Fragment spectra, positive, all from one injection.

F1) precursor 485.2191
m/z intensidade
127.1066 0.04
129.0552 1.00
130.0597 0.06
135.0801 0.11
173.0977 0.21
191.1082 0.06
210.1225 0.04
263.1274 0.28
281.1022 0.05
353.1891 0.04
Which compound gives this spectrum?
Ion C27H33O8+, likely [M+H]+ of C27H32O8; structure open. Likely class: Benzene and substituted derivatives. Confidence 0.81. Eluted at 4.3 min.
Possible structures for C27H32O8 [M+H]+ (probability): C=CC(=O)OCC(O)COc1ccc(C(C)(C)c2ccc(OCC(O)COC(=O)C=C)cc2)cc1 (38%) | C=CC(=O)OCC(O)COc1ccc(C(CC)c2ccc(OCC(O)COC(=O)C=C)cc2)cc1 (9%) | C=CC(=O)OCC(O)COc1cccc(C(C)(C)c2cccc(OCC(O)COC(=O)C=C)c2)c1 (4%) | something else (49%)
Peak assignments: m/z 353.1891 C26H25O+ | m/z 281.1022 C14H17O6+ | m/z 263.1274 C15H19O4+ | m/z 191.1082 C12H15O2+ | m/z 135.0801 C9H11O+ | m/z 129.0552 C6H9O3+

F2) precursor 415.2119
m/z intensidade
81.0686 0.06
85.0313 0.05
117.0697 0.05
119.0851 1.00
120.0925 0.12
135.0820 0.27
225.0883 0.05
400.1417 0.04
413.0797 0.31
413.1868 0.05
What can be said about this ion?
Ion C24H31O6+, likely [M+H]+ of C24H30O6; structure open. Confidence 0.79. Eluted at 4.2 min.
Peak assignments: m/z 119.0851 C9H11+ | m/z 117.0697 C9H9+

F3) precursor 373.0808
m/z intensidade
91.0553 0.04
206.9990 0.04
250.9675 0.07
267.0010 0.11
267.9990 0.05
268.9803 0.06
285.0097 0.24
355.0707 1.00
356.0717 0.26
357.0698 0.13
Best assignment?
Reads as siloxane background ion. Confidence 0.95. Eluted at 4.2 min.

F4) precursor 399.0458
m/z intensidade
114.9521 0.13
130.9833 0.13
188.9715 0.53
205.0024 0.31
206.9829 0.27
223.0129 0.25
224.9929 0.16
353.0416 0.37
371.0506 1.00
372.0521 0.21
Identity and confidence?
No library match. No confident formula. Mass differences fit CO to 371.0506, CH2O2 to 353.0416, C6H8O6 to 223.0129. Eluted at 4.5 min.

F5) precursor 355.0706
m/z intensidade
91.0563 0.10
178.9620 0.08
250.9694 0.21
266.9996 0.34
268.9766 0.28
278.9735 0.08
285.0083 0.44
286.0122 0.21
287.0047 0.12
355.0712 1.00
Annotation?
Reads as siloxane background ion. A better scan would help confirm this. Confidence 0.93. Eluted at 4.2 min.

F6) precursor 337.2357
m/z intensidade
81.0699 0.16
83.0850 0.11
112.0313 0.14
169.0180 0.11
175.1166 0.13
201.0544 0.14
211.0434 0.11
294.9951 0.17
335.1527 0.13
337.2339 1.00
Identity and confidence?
Tentative composition C18H34NaO4+. Another ion of the same compound would help confirm this. Eluted at 4.2 min.

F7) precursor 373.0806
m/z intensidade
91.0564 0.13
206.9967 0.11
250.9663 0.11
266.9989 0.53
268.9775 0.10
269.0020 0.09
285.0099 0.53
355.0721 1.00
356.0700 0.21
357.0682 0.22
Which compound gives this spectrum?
Reads as siloxane background ion. Confidence 0.95. Eluted at 4.4 min.

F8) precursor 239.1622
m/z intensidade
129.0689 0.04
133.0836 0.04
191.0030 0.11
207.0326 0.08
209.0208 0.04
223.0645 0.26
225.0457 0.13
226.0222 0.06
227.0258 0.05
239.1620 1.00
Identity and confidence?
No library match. No confident formula. Eluted at 4.2 min.

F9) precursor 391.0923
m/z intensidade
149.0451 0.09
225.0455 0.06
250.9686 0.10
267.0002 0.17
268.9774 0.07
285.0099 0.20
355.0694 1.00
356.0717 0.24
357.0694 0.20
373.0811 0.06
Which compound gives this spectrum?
Reads as siloxane background ion. Confidence 0.95. Eluted at 4.3 min.

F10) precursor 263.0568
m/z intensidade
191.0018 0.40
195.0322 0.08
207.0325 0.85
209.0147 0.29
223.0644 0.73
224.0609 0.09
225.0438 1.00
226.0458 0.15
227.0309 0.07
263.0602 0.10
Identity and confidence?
Reads as siloxane background ion. Confidence 0.95. Eluted at 4.7 min.

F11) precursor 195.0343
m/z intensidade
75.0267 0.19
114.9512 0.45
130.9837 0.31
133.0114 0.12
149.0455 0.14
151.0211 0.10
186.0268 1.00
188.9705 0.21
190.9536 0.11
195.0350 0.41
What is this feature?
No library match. No confident formula. Eluted at 4.6 min.

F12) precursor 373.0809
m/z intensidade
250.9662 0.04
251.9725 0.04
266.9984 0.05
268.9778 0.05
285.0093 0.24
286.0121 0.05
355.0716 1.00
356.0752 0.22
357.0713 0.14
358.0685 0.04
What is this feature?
Reads as siloxane background ion. Confidence 0.95. Eluted at 4.3 min.

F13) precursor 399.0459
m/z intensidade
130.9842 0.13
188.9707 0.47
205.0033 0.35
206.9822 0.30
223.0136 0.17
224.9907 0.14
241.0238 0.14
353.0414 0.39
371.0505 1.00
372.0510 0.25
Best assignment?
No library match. No confident formula. Mass differences fit CO to 371.0505, CH2O2 to 353.0414, C6H8O6 to 223.0136. Eluted at 4.6 min.

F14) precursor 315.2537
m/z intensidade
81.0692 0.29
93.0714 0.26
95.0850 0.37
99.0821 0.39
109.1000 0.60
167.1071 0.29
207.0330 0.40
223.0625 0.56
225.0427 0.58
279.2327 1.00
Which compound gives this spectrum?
Ion C18H35O4+, likely [M+H]+ of C18H34O4; structure open. Some main peaks are unassigned, so the spectrum may be mixed. Eluted at 4.2 min.

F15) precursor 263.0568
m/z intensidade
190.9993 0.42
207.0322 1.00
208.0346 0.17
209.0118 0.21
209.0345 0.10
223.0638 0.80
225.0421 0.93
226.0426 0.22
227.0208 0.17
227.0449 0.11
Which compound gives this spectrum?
Reads as siloxane background ion. Confidence 0.95. Eluted at 4.7 min.

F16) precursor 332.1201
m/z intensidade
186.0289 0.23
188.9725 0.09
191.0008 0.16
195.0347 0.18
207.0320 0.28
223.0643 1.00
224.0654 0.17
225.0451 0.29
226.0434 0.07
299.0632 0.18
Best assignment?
Reads as siloxane background ion. Confidence 0.95. Eluted at 4.6 min.

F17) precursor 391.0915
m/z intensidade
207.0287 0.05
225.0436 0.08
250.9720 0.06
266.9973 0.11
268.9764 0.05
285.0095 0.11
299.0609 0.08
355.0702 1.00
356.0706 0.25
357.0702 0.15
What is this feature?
Reads as siloxane background ion. Confidence 0.95. Eluted at 4.4 min.

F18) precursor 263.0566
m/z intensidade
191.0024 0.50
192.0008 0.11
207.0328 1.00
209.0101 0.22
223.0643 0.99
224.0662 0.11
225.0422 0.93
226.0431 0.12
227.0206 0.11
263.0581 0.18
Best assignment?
Reads as siloxane background ion. Confidence 0.95. Eluted at 4.7 min.

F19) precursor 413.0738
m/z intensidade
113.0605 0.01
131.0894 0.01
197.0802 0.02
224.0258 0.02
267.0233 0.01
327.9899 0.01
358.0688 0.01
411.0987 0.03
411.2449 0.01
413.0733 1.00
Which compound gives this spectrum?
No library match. No confident formula. Small ions: 113.0605 C6H9O2+. Eluted at 4.2 min.

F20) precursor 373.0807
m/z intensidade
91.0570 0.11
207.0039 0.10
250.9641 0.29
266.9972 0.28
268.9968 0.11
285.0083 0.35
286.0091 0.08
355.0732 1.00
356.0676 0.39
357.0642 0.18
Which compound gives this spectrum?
Reads as siloxane background ion. A better scan would help confirm this. Confidence 0.93. Eluted at 4.3 min.

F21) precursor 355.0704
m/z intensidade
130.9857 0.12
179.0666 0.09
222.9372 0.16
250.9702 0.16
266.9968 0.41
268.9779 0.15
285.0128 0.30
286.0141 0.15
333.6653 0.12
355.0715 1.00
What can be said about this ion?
Reads as siloxane background ion. A better scan would help confirm this. Confidence 0.93. Eluted at 4.3 min.

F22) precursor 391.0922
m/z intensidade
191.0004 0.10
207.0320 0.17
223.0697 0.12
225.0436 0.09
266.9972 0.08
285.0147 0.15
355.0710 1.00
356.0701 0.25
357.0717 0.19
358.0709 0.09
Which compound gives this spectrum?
Reads as siloxane background ion. Confidence 0.95. Eluted at 4.4 min.

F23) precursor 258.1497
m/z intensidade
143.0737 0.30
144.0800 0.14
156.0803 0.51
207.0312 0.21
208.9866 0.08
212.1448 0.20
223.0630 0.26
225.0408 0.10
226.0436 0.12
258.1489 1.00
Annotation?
Ion C16H20NO2+, likely [M+H]+ of C16H19NO2; structure open. Eluted at 4.4 min.

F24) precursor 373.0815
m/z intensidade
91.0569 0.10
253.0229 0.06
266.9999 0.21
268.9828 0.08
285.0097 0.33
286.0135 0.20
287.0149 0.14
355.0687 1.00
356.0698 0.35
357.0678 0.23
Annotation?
Reads as siloxane background ion. Confidence 0.95. Eluted at 4.4 min.

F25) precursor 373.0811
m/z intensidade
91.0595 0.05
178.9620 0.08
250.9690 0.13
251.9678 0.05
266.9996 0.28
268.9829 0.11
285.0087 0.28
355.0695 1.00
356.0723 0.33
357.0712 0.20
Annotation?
Reads as siloxane background ion. Confidence 0.95. Eluted at 4.3 min.

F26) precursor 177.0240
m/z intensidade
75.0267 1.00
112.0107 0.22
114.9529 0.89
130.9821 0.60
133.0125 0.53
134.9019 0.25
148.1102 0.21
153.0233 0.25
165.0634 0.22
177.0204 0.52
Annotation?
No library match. No confident formula. Mass differences fit C2H6O to 130.9821. Eluted at 4.6 min.

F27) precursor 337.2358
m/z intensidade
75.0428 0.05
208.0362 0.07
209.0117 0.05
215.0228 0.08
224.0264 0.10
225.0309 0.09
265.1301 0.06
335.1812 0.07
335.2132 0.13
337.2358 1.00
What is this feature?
Composition C18H34NaO4+; not identified further. Another ion of the same compound would help confirm this. Eluted at 4.2 min.

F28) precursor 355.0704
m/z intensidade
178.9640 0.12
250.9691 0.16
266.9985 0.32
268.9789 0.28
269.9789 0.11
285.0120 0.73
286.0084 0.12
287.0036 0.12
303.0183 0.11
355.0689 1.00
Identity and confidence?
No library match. No confident formula. Eluted at 4.3 min.

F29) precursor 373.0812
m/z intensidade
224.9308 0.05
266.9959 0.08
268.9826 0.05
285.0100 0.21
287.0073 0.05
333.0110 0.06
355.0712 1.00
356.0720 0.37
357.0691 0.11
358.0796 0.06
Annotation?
Reads as siloxane background ion. Confidence 0.95. Eluted at 4.4 min.

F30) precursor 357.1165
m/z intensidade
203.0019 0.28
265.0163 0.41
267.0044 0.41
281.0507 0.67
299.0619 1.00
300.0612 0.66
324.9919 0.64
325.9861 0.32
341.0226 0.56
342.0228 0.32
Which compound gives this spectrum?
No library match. No confident formula. Eluted at 4.7 min.

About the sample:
Source: Eggerthella lenta
Acquired on: maXis
Preparation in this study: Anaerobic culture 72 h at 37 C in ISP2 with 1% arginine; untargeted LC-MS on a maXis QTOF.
Time: 72 h
Setting: anaerobic, 37 C
Strain: A2
Medium: ISP2 with 1% arginine
Method: maXis
Study: UCSF E lenta cultures of 30 isolates
